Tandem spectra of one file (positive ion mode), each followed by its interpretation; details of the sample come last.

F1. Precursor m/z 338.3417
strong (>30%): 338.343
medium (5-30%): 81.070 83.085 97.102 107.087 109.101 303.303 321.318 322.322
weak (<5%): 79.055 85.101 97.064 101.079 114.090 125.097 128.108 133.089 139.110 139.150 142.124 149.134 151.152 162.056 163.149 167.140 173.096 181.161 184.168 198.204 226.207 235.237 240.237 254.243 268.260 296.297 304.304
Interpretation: Ion formula C22H44NO+; adduct and structure open. A better scan would help confirm this. It comes off at 8.3 min.

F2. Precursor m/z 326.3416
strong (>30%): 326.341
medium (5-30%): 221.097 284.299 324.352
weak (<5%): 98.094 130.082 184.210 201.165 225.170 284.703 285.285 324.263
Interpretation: Ion formula C21H44NO+; adduct and structure open. A better scan would help confirm this. It comes off at 8.4 min.

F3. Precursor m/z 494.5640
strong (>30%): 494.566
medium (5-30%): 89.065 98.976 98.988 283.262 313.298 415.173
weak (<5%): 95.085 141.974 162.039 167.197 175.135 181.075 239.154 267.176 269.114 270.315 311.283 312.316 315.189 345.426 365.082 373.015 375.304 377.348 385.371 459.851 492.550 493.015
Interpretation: Best ion formula, uncertain: C34H72N+. A better scan would help confirm this. It comes off at 8.4 min.

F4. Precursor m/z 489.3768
strong (>30%): 311.296 [C20H39O2+]
medium (5-30%): 89.060 133.085 312.300 487.322
weak (<5%): 109.100 [C8H13+] 168.128 265.071 337.310 395.337 446.197
Interpretation: Ion formula C27H53O7+; adduct and structure open. A better scan would help confirm this. It comes off at 8.4 min.

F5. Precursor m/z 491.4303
strong (>30%): 89.059 133.086 239.149 [C10H23O6+] 311.291 491.433 [C28H59O6+ (precursor)]
medium (5-30%): 84.087 97.098 111.119 177.103 241.159 253.252 [C17H33O+] 312.301 313.304 385.360 403.373 452.039 489.359
weak (<5%): 85.107 95.084 98.985 99.079 112.121 113.129 127.146 134.086 178.117 195.209 233.159 234.163 239.106 240.100 253.286 255.230 291.226 427.363 488.339
Interpretation: Ion C28H59O6+, likely [M+H]+ of C28H58O6; structure open. It comes off at 8.5 min.
Possible structures for C28H58O6 [M+H]+ (probability): 0.29 2-[2-[2-[2-(2-octadecoxyethoxy)ethoxy]ethoxy]ethoxy]ethanol, CCCCCCCCCCCCCCCCCCOCCOCCOCCOCCOCCO | 0.10 CCCCCCCCCCOCCOCCOCCOCCOCCOCCCCCCCC | 0.07 CCCCCCCCCCCCOCCOCCOCCOCCOCCOCCCCCC | 0.05 CCCCCCCCCCCCCOCCOCCOCCOCCOCCOCCCCC | 0.49 something else

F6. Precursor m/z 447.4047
strong (>30%): 89.059 195.122 [C8H19O5+] 311.294 447.405 [C26H55O5+ (precursor)]
medium (5-30%): 97.101 [C7H13+] 107.065 112.121 133.087 177.113 253.291 297.309 311.228 312.296 403.374 445.238
weak (<5%): 85.101 [C6H13+] 132.097 135.099 139.150 151.084 151.098 155.182 168.054 169.196 178.113 185.189 [C12H25O+] 196.132 205.078 210.009 221.012 226.037 255.229 256.245 319.212 341.344 343.351
Interpretation: Ion C26H55O5+, likely [M+H]+ of C26H54O5; structure open. A better scan would help confirm this. It comes off at 8.5 min.
Possible structures for C26H54O5 [M+H]+ (probability): 0.24 2-[2-[2-(2-octadecoxyethoxy)ethoxy]ethoxy]ethanol, CCCCCCCCCCCCCCCCCCOCCOCCOCCOCCO | 0.03 1-[2-[2-[2-(2-octoxyethoxy)ethoxy]ethoxy]ethoxy]decane, CCCCCCCCCCOCCOCCOCCOCCOCCCCCCCC | 0.73 something else

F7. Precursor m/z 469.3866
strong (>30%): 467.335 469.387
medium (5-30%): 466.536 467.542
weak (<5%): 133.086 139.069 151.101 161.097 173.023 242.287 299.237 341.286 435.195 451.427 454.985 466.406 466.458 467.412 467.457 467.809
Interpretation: Best ion formula, uncertain: C26H54NaO5+. This ion alone may not settle the call. It comes off at 8.5 min.

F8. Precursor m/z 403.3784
strong (>30%): 89.059 151.096 [C6H15O4+]
medium (5-30%): 83.086 [C6H11+] 98.105 99.116 107.073 121.073 127.146 133.086 152.103 401.284 401.382 403.379 [C24H51O4+ (precursor)]
weak (<5%): 85.099 98.073 123.094 135.109 169.196 195.115 197.224 255.238 283.173 299.130 309.305 311.301 339.233 341.326 401.727
Interpretation: Ion C24H51O4+, likely [M+H]+ of C24H50O4; structure open. A better scan would help confirm this. It comes off at 8.5 min.
Possible structures for C24H50O4 [M+H]+ (probability): 0.39 2-[2-(2-octadecoxyethoxy)ethoxy]ethanol, CCCCCCCCCCCCCCCCCCOCCOCCOCCO | 0.03 1-[2-[2-(2-nonoxyethoxy)ethoxy]ethoxy]nonane, CCCCCCCCCOCCOCCOCCOCCCCCCCCC | 0.58 something else

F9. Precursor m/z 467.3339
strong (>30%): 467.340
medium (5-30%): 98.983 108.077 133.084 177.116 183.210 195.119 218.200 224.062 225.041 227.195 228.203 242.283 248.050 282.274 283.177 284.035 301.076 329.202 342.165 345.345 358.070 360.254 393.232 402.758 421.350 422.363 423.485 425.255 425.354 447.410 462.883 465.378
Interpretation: Best ion formula, uncertain: C27H47O6+. A better scan would help confirm this. It comes off at 8.5 min.

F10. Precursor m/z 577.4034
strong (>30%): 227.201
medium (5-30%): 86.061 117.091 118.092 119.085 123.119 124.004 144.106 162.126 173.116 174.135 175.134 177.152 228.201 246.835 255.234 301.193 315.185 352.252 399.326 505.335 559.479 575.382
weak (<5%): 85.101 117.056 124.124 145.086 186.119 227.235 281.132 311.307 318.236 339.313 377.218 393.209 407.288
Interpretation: Low-mass fragments fit 119.085 C9H11+, 86.061 C4H8NO+. Formula: undetermined. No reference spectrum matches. It comes off at 8.5 min.

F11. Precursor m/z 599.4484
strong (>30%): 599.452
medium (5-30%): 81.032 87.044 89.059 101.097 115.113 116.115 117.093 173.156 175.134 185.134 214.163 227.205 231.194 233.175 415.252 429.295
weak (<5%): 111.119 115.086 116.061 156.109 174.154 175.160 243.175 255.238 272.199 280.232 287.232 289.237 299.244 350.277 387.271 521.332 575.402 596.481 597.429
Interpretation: Best ion formula, uncertain: C32H64NaO8+. A better scan would help confirm this. It comes off at 8.6 min.

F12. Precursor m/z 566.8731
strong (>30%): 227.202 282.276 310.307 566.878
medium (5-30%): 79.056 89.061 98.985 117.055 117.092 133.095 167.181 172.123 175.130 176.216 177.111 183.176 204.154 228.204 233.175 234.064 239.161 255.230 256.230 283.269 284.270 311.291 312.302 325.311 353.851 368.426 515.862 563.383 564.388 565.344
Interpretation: Low-mass fragments fit 117.092 C6H13O2+, 117.055 C5H9O3+. Formula: undetermined. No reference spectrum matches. It comes off at 8.6 min.

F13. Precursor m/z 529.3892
strong (>30%): 108.087 117.091 [C6H13O2+] 137.109 175.133 [C9H19O3+]
medium (5-30%): 83.089 87.043 93.071 99.075 100.091 101.062 118.095 146.115 147.112 157.128 166.098 176.135 179.175 199.170 [C12H23O2+] 204.159 218.141 227.200 [C14H27O2+] 233.174 [C12H25O4+] 234.170 243.063 285.255 291.212 311.294 [C20H39O2+] 329.203 365.310 445.386 472.457 473.365 [C30H49O4+ loss of C3H4O] 509.438 509.483 527.301 527.397
Interpretation: Best ion formula, uncertain: C33H53O5+. It comes off at 8.6 min.

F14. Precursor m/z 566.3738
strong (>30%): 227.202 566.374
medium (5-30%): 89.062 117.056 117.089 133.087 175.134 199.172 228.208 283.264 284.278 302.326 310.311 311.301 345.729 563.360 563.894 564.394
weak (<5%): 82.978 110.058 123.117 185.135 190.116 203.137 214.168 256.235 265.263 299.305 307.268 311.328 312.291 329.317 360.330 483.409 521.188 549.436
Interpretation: Low-mass fragments fit 123.117 C9H15+. Formula: undetermined. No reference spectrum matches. It comes off at 8.6 min.

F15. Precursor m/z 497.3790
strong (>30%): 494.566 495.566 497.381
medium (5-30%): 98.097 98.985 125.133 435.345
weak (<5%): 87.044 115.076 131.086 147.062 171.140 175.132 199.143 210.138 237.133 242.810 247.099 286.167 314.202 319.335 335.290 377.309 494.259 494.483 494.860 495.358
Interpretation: Low-mass fragments fit 125.133 C9H17+, 115.076 C6H11O2+, 98.097 C6H12N+. Formula: undetermined. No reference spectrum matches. It comes off at 8.6 min.

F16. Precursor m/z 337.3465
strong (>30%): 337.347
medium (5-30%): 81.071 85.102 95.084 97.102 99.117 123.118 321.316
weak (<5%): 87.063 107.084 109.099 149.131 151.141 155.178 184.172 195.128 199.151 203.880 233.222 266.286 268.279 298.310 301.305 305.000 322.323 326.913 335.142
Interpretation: Best ion formula, uncertain: C23H45O+. A better scan would help confirm this. It comes off at 8.6 min.

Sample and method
Organism: Homo sapiens
Mass spectrometer: maXis
Study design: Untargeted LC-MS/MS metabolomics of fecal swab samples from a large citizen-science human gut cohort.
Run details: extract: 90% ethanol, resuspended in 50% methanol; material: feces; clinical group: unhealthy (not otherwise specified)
Title: AmericanGut3K dataset
Tags: Fecal
MassIVE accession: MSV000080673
